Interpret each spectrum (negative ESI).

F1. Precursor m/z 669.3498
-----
• 59.0138 — 0.04
• 69.9364 — 0.01
• 71.0139 — 0.03
• 80.0268 — 0.01
• 81.0346 — 0.01
• 83.0503 — 0.04 C5H7O-
• 89.0245 — 0.02
• 95.0503 — 0.01
• 101.0246 — 0.02
• 113.0248 — 0.02
• 161.0456 — 0.01
• 163.1130 — 0.04 C11H15O-
• 165.1288 — 0.02
• 167.1076 — 0.01
• 171.1032 — 0.02
• 179.1443 — 0.01
• 195.1391 — 0.04 C12H19O2-
• 205.1234 — 0.04 C13H17O2-
• 209.1183 — 1.00 C12H17O3-
• 210.1219 — 0.05
• 223.1340 — 0.43 C13H19O3-
• 224.1373 — 0.02
• 227.1290 — 0.13 C12H19O4-
• 235.0822 — 0.02
• 253.0931 — 0.08 C9H17O8-
• 445.2087 — 0.02
• 459.2247 — 0.02
-----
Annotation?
Tentative composition C34H53O13-. (p = 0.56). Energy setting: 27.5.

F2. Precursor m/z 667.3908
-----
• 55.0188 — 0.03 C3H3O-
• 57.0345 — 0.02 C3H5O-
• 58.0059 — 0.02
• 59.0139 — 0.38 C2H3O2-
• 61.9883 — 0.03
• 71.0139 — 0.38 C3H3O2-
• 72.9932 — 0.04 C2HO3-
• 73.0296 — 0.09 C3H5O2-
• 83.0140 — 0.04 C4H3O2-
• 85.0297 — 0.15 C4H5O2-
• 87.0087 — 0.03 C3H3O3-
• 89.0245 — 0.20 C3H5O3-
• 95.0139 — 0.03 C5H3O2-
• 99.0090 — 0.06 C4H3O3-
• 101.0245 — 0.27 C4H5O3-
• 111.0092 — 0.01
• 113.0246 — 0.14 C5H5O3-
• 119.0350 — 0.08 C4H7O4-
• 125.0246 — 0.01
• 131.0350 — 0.03 C5H7O4-
• 143.0346 — 0.01
• 149.0456 — 0.02 C5H9O5-
• 159.0300 — 0.01
• 161.0457 — 0.04 C6H9O5-
• 179.0561 — 0.03 C6H11O6-
• 191.0564 — 0.05 C7H11O6-
• 229.0859 — 0.01
• 343.2850 — 0.01
• 487.3254 — 0.02
• 505.3387 — 0.15 C26H49O9-
• 570.2332 — 0.03
• 595.2805 — 0.04
• 607.3736 — 0.04
• 625.3765 — 0.04
• 639.3043 — 0.04
• 667.3928 — 1.00 C32H59O14- (precursor)
-----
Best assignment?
Tentative composition C32H59O14-. Energy setting: 27.5.

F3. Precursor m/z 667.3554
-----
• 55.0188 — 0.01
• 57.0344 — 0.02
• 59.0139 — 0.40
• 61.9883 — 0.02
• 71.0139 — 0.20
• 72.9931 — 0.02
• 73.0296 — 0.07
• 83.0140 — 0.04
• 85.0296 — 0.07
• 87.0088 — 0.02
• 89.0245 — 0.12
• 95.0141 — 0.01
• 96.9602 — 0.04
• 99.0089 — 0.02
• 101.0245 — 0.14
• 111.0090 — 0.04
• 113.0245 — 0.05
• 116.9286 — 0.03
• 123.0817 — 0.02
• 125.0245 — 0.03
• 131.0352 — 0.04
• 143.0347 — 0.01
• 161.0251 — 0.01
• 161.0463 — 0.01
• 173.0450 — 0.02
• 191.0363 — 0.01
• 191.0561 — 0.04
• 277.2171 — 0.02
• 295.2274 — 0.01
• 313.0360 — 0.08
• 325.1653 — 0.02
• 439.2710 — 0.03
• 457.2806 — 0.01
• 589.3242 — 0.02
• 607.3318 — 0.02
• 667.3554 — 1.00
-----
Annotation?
Tentative formulas, best first: C31H55O15- 0.88. Assuming C31H55O15-: fragment formulas: 589.3242 C29H49O12-, 439.2710 C24H39O7-, 313.0360 C16H9O7-, 277.2171 C18H29O2-, 191.0561 C7H11O6-, 173.0450 C7H9O5-, 131.0352 C5H7O4-, 125.0245 C6H5O3-, 123.0817 C8H11O-, 113.0245 C5H5O3-, 111.0090 C5H3O3-, 101.0245 C4H5O3-, 99.0089 C4H3O3-, 89.0245 C3H5O3-, 87.0088 C3H3O3-, 85.0296 C4H5O2-, 83.0140 C4H3O2-, 73.0296 C3H5O2-, 72.9931 C2HO3-, 71.0139 C3H3O2-, 59.0139 C2H3O2-, 57.0344 C3H5O-. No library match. Energy setting: 27.5.

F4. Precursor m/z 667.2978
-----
• 59.0139 — 0.04 C2H3O2-
• 61.9883 — 0.01
• 71.0139 — 0.03
• 73.0296 — 0.01
• 85.0294 — 0.01
• 89.0246 — 0.04
• 99.0088 — 0.01
• 101.0246 — 0.02
• 113.0248 — 0.01
• 133.0297 — 0.07 C8H5O2-
• 134.0378 — 0.05
• 135.0455 — 0.24 C8H7O2-
• 137.0245 — 0.04
• 139.0403 — 0.01
• 161.0247 — 0.15 C9H5O3-
• 178.0272 — 0.01
• 179.0352 — 0.12 C9H7O4-
• 187.0763 — 0.01
• 191.0559 — 0.01
• 203.0716 — 0.02
• 373.2021 — 1.00 C22H29O5-
• 374.2059 — 0.10
• 526.2050 — 0.01
• 527.2151 — 0.02
• 570.2319 — 0.04
• 667.2972 — 0.01 C33H47O14- (precursor)
-----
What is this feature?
Tentative composition C33H47O14-. (p = 0.83). Energy setting: 27.5.

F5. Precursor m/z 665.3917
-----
• 57.0345 — 0.05 C3H5O-
• 58.0058 — 0.02
• 59.0139 — 0.48 C2H3O2-
• 61.9884 — 0.06
• 71.0139 — 0.30 C3H3O2-
• 71.0504 — 0.05 C4H7O-
• 72.9931 — 0.03
• 73.0295 — 0.03
• 75.0089 — 0.02
• 83.0140 — 0.04
• 83.0505 — 0.03
• 85.0295 — 0.09 C4H5O2-
• 87.0088 — 0.03
• 89.0245 — 0.22 C3H5O3-
• 95.0139 — 0.03
• 96.9602 — 0.07
• 97.0660 — 0.02
• 101.0245 — 0.19 C4H5O3-
• 113.0246 — 0.14 C5H5O3-
• 116.9289 — 0.03
• 119.0352 — 0.08 C4H7O4-
• 125.0247 — 0.02
• 143.0349 — 0.02
• 161.0457 — 0.04
• 179.0565 — 0.03
• 191.0566 — 0.02
• 337.2549 — 0.02
• 357.1350 — 0.02
• 404.2127 — 0.02
• 441.3390 — 0.03
• 455.3171 — 0.03
• 485.3273 — 1.00 C30H45O5-
• 486.3313 — 0.11
• 491.2881 — 0.02
• 521.3350 — 0.02
• 665.3933 — 0.91 C36H57O11- (precursor)
-----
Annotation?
Likely formula C36H58O11 ([M-H]-, ion C36H57O11-). (p = 0.75). Energy setting: 27.5.

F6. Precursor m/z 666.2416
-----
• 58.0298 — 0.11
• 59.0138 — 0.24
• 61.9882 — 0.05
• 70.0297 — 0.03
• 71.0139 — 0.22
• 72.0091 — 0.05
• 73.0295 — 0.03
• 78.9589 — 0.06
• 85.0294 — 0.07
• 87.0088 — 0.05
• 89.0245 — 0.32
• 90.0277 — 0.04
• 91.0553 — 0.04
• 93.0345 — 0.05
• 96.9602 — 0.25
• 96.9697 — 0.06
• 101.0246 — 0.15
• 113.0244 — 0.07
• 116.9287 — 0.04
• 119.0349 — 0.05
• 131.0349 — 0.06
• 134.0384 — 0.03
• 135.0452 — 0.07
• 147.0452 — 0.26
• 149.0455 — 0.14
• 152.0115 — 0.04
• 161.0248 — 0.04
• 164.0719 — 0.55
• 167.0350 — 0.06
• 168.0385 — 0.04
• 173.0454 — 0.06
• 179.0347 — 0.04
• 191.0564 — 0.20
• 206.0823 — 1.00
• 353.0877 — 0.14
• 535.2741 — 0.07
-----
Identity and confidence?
Fragments with one fitting formula: 167.0350 C8H7O4-, 149.0455 C5H9O5-, 113.0244 C5H5O3-, 101.0246 C4H5O3-, 93.0345 C6H5O-, 89.0245 C3H5O3-, 85.0294 C4H5O2-, 71.0139 C3H3O2-, 59.0138 C2H3O2-, 58.0298 C2H4NO-. Often a marker: 89.0245 (lactate); isomers are possible. Formula: undetermined. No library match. Energy setting: 27.5.

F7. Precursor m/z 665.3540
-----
• 55.0186 — 0.01 C3H3O-
• 57.0344 — 0.03 C3H5O-
• 58.0060 — 0.01
• 59.0139 — 0.11 C2H3O2-
• 61.9883 — 0.02
• 71.0139 — 0.15 C3H3O2-
• 72.9929 — 0.02 C2HO3-
• 73.0296 — 0.04 C3H5O2-
• 75.0088 — 0.12 C2H3O3-
• 83.0138 — 0.02 C4H3O2-
• 85.0296 — 0.22 C4H5O2-
• 87.0086 — 0.03 C3H3O3-
• 89.0247 — 0.04 C3H5O3-
• 95.0137 — 0.02 C5H3O2-
• 99.0089 — 0.04 C4H3O3-
• 101.0246 — 0.05 C4H5O3-
• 113.0245 — 0.17 C5H5O3-
• 115.0035 — 0.02 C4H3O4-
• 116.0112 — 0.01
• 117.0191 — 0.01 C4H5O4-
• 119.0348 — 0.01 C4H7O4-
• 125.0971 — 0.03 C8H13O-
• 129.0197 — 0.01 C5H5O4-
• 157.0137 — 0.01 C6H5O5-
• 161.0450 — 0.02 C6H9O5-
• 173.0455 — 0.01 C7H9O5-
• 187.0974 — 0.02 C9H15O4-
• 191.0553 — 0.01
• 201.0558 — 0.01 C12H9O3-
• 209.1180 — 0.03 C12H17O3-
• 471.3091 — 0.05
• 489.3220 — 0.05 C29H45O6-
• 568.1779 — 0.01
• 629.3892 — 0.04
• 633.3116 — 0.03
• 665.3559 — 1.00 C35H53O12- (precursor)
-----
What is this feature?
Likely formula C35H54O12 ([M-H]-, ion C35H53O12-). (p = 0.83). Energy setting: 27.5.

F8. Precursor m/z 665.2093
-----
• 71.0138 — 0.07 C3H3O2-
• 89.0245 — 0.12 C3H5O3-
• 93.0348 — 0.04 C6H5O-
• 96.9601 — 0.04
• 108.0219 — 0.03 C6H4O2-•
• 109.0296 — 0.05 C6H5O2-
• 115.0038 — 0.04 C4H3O4-
• 123.0453 — 0.03 C7H7O2-
• 133.0510 — 0.07 C5H9O4-
• 134.0374 — 0.09 C8H6O2-•
• 135.0452 — 0.03 C8H7O2-
• 146.0375 — 0.04 C9H6O2-•
• 147.0456 — 0.08 C9H7O2-
• 148.0533 — 0.07 C9H8O2-•
• 161.0611 — 0.03 C10H9O2-
• 173.0456 — 0.13 C7H9O5-
• 179.0347 — 0.03 C9H7O4-
• 193.0504 — 0.06 C10H9O4-
• 241.0509 — 0.18 C14H9O4-
• 255.0658 — 0.06
• 256.0744 — 0.14 C15H12O4-•
• 267.0658 — 0.07
• 268.0742 — 0.07 C16H12O4-•
• 269.0814 — 0.10
• 270.0898 — 0.06 C16H14O4-•
• 271.0976 — 0.19 C16H15O4-
• 282.0907 — 0.05 C17H14O4-•
• 283.0977 — 0.11 C17H15O4-
• 284.1057 — 0.16 C17H16O4-•
• 297.1132 — 0.12 C18H17O4-
• 299.1284 — 0.09
• 313.1077 — 0.05
• 325.1083 — 0.03 C19H17O5-
• 549.1563 — 0.03
• 621.1834 — 0.04 C29H33O15- (loss of C2H4O)
• 665.2091 — 1.00 C31H37O16- (precursor)
-----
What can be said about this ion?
Tentative composition C31H37O16-. (p = 0.59). Energy setting: 27.5.

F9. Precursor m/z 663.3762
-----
• 55.0187 — 0.01
• 57.0345 — 0.05 C3H5O-
• 59.0139 — 0.07 C2H3O2-
• 61.9882 — 0.01
• 69.9318 — 0.02
• 71.0139 — 0.07 C3H3O2-
• 72.9931 — 0.02 C2HO3-
• 73.0295 — 0.02 C3H5O2-
• 75.0088 — 0.19 C2H3O3-
• 83.0139 — 0.01 C4H3O2-
• 85.0296 — 0.18 C4H5O2-
• 87.0089 — 0.02 C3H3O3-
• 89.0244 — 0.01 C3H5O3-
• 95.0141 — 0.03 C5H3O2-
• 96.9604 — 0.03
• 99.0091 — 0.02 C4H3O3-
• 101.0246 — 0.02 C4H5O3-
• 111.0088 — 0.01
• 112.0167 — 0.01
• 113.0246 — 0.12 C5H5O3-
• 115.0037 — 0.01 C4H3O4-
• 116.0115 — 0.01
• 116.9286 — 0.01
• 117.0194 — 0.01 C4H5O4-
• 117.0558 — 0.02 C5H9O3-
• 129.0196 — 0.01 C5H5O4-
• 157.0143 — 0.01 C6H5O5-
• 175.0247 — 0.01 C6H7O6-
• 191.0558 — 0.01 C7H11O6-
• 415.2863 — 0.01 C26H39O4-
• 423.3255 — 0.01
• 487.3476 — 0.02
• 529.3179 — 0.01 C31H45O7-
• 625.3777 — 0.01
• 631.2394 — 0.01
• 663.3756 — 1.00 C36H55O11- (precursor)
-----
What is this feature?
[M-H]- of C36H56O11; a weak lead is CC1(C)CCC2(C(=O)O)CCC3(C)C(=CCC4C5(C)CCC(OC6OC(C(=O)O)C(O)C(O)C6O)C(C)(CO)C5CCC43C)C2C1O or something close to it. (p = 0.51). Energy setting: 27.5.

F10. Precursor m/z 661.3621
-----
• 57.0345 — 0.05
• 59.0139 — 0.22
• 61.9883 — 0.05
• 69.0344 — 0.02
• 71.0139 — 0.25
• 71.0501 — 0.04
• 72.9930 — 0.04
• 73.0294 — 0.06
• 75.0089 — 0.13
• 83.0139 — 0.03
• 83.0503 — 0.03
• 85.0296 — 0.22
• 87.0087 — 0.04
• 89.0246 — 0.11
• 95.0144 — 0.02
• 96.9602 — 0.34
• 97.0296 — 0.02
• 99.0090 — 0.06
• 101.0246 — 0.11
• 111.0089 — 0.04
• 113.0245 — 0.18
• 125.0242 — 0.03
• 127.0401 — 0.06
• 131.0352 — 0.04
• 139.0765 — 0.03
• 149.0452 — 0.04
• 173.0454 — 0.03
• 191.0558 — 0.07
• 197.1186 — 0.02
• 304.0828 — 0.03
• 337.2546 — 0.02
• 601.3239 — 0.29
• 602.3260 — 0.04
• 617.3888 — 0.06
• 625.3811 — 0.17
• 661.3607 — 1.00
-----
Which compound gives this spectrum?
Fragments with one fitting formula: 131.0352 C5H7O4-, 127.0401 C6H7O3-, 125.0242 C6H5O3-, 113.0245 C5H5O3-, 111.0089 C5H3O3-, 101.0246 C4H5O3-, 99.0090 C4H3O3-, 97.0296 C5H5O2-, 95.0144 C5H3O2-, 89.0246 C3H5O3-, 87.0087 C3H3O3-, 85.0296 C4H5O2-, 83.0503 C5H7O-, 83.0139 C4H3O2-, 75.0089 C2H3O3-, 73.0294 C3H5O2-, 72.9930 C2HO3-, 71.0501 C4H7O-, 71.0139 C3H3O2-, 69.0344 C4H5O-, 59.0139 C2H3O2-, 57.0345 C3H5O-. Often a marker: 113.0245 (hexuronic acid or hexose fragment), 89.0246 (lactate); isomers are possible. Formula: undetermined. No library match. Energy setting: 27.5.

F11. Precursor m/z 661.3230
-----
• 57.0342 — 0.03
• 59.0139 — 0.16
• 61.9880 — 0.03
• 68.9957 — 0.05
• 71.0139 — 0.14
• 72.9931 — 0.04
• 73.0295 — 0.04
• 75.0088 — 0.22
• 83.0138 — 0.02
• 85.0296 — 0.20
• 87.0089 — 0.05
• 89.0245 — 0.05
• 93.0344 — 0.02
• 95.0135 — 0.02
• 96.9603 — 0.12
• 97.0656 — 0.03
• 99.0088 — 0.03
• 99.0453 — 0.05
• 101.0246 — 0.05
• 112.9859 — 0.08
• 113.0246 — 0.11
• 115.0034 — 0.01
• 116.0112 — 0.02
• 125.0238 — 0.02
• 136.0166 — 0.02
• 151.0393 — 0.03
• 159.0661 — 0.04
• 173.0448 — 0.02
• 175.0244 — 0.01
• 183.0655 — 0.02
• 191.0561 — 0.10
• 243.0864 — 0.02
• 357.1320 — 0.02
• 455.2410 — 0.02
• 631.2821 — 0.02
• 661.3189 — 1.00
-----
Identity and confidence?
Fragments with one fitting formula: 113.0246 C5H5O3-, 101.0246 C4H5O3-, 99.0453 C5H7O2-, 99.0088 C4H3O3-, 93.0344 C6H5O-, 89.0245 C3H5O3-, 87.0089 C3H3O3-, 85.0296 C4H5O2-, 83.0138 C4H3O2-, 75.0088 C2H3O3-, 73.0295 C3H5O2-, 72.9931 C2HO3-, 71.0139 C3H3O2-, 59.0139 C2H3O2-, 57.0342 C3H5O-. Often a marker: 113.0246 (hexuronic acid or hexose fragment), 89.0245 (lactate); isomers are possible. Formula: undetermined. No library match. Energy setting: 27.5.

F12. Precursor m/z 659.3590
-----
• 57.0344 — 0.01
• 59.0139 — 0.03
• 61.9884 — 0.04
• 71.0139 — 0.01
• 78.9591 — 1.00 O3P-
• 80.0268 — 0.01
• 83.0504 — 0.03
• 96.9698 — 0.09 H2O4P-
• 113.0974 — 0.02
• 134.9855 — 0.02
• 141.0169 — 0.02
• 151.0038 — 0.01
• 152.9960 — 0.60 C3H6O5P-
• 153.9994 — 0.02
• 165.1288 — 0.01
• 191.0561 — 0.01
• 195.1392 — 0.12 C12H19O2-
• 209.1185 — 0.30 C12H17O3-
• 210.1218 — 0.01
• 227.1294 — 0.04 C12H19O4-
• 277.2175 — 0.12 C18H29O2-
• 278.2209 — 0.01
• 295.2281 — 0.48 C18H31O3-
• 296.2309 — 0.02
• 363.1215 — 0.14 C15H24O8P-
• 363.1631 — 0.01
• 364.1249 — 0.01
• 381.1324 — 0.02
• 431.2207 — 0.27 C21H36O7P-
• 432.2238 — 0.02
• 449.2310 — 0.12 C21H38O8P-
• 528.6841 — 0.01
• 659.3574 — 0.66 C33H56O11P- (precursor)
-----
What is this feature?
Tentatively the lipid PA 30:4;O3 (C33H57O11P, [M-H]-). (p = 0.74). Energy setting: 27.5.

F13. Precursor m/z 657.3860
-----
• 59.0139 — 0.10 C2H3O2-
• 61.9884 — 0.06
• 71.0139 — 0.06 C3H3O2-
• 85.0298 — 0.02 C4H5O2-
• 87.0090 — 0.01
• 89.0246 — 0.04 C3H5O3-
• 95.0141 — 0.01
• 96.9602 — 0.06
• 99.0454 — 0.02 C5H7O2-
• 101.0247 — 0.03 C4H5O3-
• 113.0246 — 0.02 C5H5O3-
• 125.0613 — 0.01
• 135.0453 — 0.04 C8H7O2-
• 136.0532 — 0.34 C8H8O2-•
• 137.0612 — 0.02 C8H9O2-
• 149.0610 — 0.07 C9H9O2-
• 150.0690 — 0.03
• 151.0770 — 0.02 C9H11O2-
• 162.0689 — 0.03
• 163.0774 — 0.01
• 164.0847 — 0.04 C10H12O2-•
• 165.0922 — 0.15 C10H13O2-
• 173.0459 — 0.02 C7H9O5-
• 179.0709 — 0.02 C10H11O3-
• 191.0564 — 0.03 C7H11O6-
• 329.2328 — 0.07
• 434.3042 — 0.02
• 448.3197 — 0.01
• 449.3280 — 0.16 C27H45O5-
• 450.3327 — 0.01
• 476.3158 — 0.01
• 477.3236 — 0.03 C28H45O6-
• 494.3252 — 0.03
• 495.3336 — 0.25 C28H47O7-
• 496.3366 — 0.02
• 657.3870 — 1.00 C34H57O12- (precursor)
-----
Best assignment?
Tentative composition C34H57O12-. (p = 0.81). Energy setting: 27.5.

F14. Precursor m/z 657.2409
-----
• 59.0139 — 0.06 C2H3O2-
• 96.9602 — 0.02
• 124.0167 — 0.03
• 135.0454 — 0.02
• 139.0404 — 0.05 C7H7O3-
• 145.0293 — 0.02
• 151.0040 — 0.11
• 166.0273 — 0.41 C8H6O4-•
• 167.0333 — 0.03
• 173.0247 — 0.03
• 173.0455 — 0.02
• 175.0403 — 0.07 C10H7O3-
• 181.0508 — 0.60 C9H9O4-
• 189.0556 — 0.03
• 190.0636 — 0.06
• 191.0564 — 0.10 C7H11O6-
• 193.0506 — 0.05 C10H9O4-
• 205.0869 — 0.07 C12H13O3-
• 207.0663 — 0.03
• 208.0740 — 0.06
• 223.0977 — 0.16 C12H15O4-
• 269.0449 — 0.02
• 297.0407 — 0.12 C16H9O6-
• 311.0544 — 0.04
• 312.0645 — 0.16 C17H12O6-•
• 327.0876 — 0.26 C18H15O6-
• 342.1109 — 0.45 C19H18O6-•
• 343.1134 — 0.03
• 357.1345 — 0.67 C20H21O6-
• 358.1384 — 0.06
• 375.1453 — 0.19 C20H23O7-
• 405.1556 — 1.00 C21H25O8-
• 406.1584 — 0.07
• 417.1560 — 0.09 C22H25O8-
• 435.1664 — 0.13 C22H27O9-
• 567.2083 — 0.02
-----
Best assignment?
Likely formula C28H38O14 ([M+CH3COO]-, ion C30H41O16-). (p = 0.80). Energy setting: 27.5.
Candidates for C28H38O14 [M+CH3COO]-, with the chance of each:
  COc1cc(C2OC(c3cc(OC)c(OC4OC(CO)C(O)C(O)C4O)c(OC)c3)C(CO)C2CO)cc(OC)c1O 0.08
  COc1cc(C2OCC(C(O)c3cc(OC)c(OC4OC(CO)C(O)C(O)C4O)c(OC)c3)C2CO)cc(OC)c1O (in silico) 0.08
  not listed 0.84

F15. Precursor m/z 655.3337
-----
• 59.0138 — 0.05 C2H3O2-
• 69.0344 — 0.02
• 71.0139 — 0.03
• 83.0504 — 0.03
• 89.0246 — 0.02
• 101.0246 — 0.02
• 113.0246 — 0.01
• 153.0918 — 0.01
• 163.1129 — 0.03
• 165.1286 — 0.03
• 171.1027 — 0.01
• 173.0457 — 0.01
• 181.1235 — 0.04
• 191.1080 — 0.06 C12H15O2-
• 209.1184 — 1.00 C12H17O3-
• 210.1221 — 0.04
• 227.1290 — 0.09 C12H19O4-
• 235.0833 — 0.02
• 247.1334 — 0.01
• 253.0930 — 0.06 C9H17O8-
• 445.2076 — 0.05 C21H33O10-
• 601.3754 — 0.01
• 619.3864 — 0.12
• 620.3887 — 0.02
-----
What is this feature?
Likely formula C33H52O13 ([M-H]-, ion C33H51O13-). (p = 0.74). Energy setting: 27.5.

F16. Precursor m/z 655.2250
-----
• 59.0138 — 0.10 C2H3O2-
• 61.9882 — 0.05
• 71.0139 — 0.07 C3H3O2-
• 89.0245 — 0.07 C3H5O3-
• 93.0346 — 0.08 C6H5O-
• 95.0139 — 0.08 C5H3O2-
• 96.9602 — 0.12
• 116.9289 — 0.17
• 123.0089 — 0.10
• 133.0296 — 0.09 C8H5O2-
• 139.0037 — 0.09
• 153.0192 — 0.08 C7H5O4-
• 159.0450 — 0.05 C10H7O2-
• 166.0271 — 0.09
• 173.0454 — 0.07 C7H9O5-
• 175.0398 — 0.06 C10H7O3-
• 177.0197 — 0.05 C9H5O4-
• 181.0509 — 0.20 C9H9O4-
• 190.0647 — 0.06
• 191.0564 — 0.24 C7H11O6-
• 193.0507 — 0.05 C10H9O4-
• 203.0347 — 0.24 C11H7O4-
• 205.0867 — 0.07 C12H13O3-
• 218.0582 — 0.24 C12H10O4-•
• 233.0821 — 0.28 C13H13O4-
• 358.1077 — 0.11
• 370.1044 — 0.07
• 373.1296 — 0.34 C20H21O7-
• 385.1295 — 0.40 C21H21O7-
• 403.1413 — 0.06 C21H23O8-
• 415.1400 — 0.39 C22H23O8-
• 418.1255 — 0.07
• 433.1504 — 1.00 C22H25O9-
• 434.1544 — 0.08
• 493.1752 — 0.11
• 595.2034 — 0.52 C28H35O14- (loss of C2H4O2)
-----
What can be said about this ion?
Tentative composition C30H39O16-. (p = 0.83). Energy setting: 27.5.

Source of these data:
Source given for the study: Ilex latifolia
Acquired on: Q Exactive
Dataset: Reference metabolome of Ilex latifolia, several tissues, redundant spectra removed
